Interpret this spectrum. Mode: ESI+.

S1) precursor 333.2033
W (<5%): [57.0704 [C4H9+], 93.0700 [C7H9+], 95.0856 [C7H11+], 103.9720, 117.0702 [C9H9+], 122.0818, 123.1169 [C9H15+], 131.0860 [C10H11+], 168.9823, 275.2005 [C18H27O2+], 284.2961, 306.2062]
M (5-25%): [58.0657, 166.1597, 240.2688]
S (25-60%): [91.0542 [C7H7+], 315.1919 [C18H28NaO3+]]
VS (>60%): [333.2045 [C18H30NaO4+ precursor]]
Annotation?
Likely formula C18H30O4 ([M+Na]+, ion C18H30NaO4+). This scan alone may not settle the call. Estimated probability 0.92. RT 4.4 min.

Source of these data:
Source given for the study: environmental samples
MS platform: Q Exactive
Preparation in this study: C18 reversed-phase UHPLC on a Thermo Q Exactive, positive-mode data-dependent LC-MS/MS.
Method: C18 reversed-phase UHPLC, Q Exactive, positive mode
Project: EMP 500 Metabolomics
Keywords: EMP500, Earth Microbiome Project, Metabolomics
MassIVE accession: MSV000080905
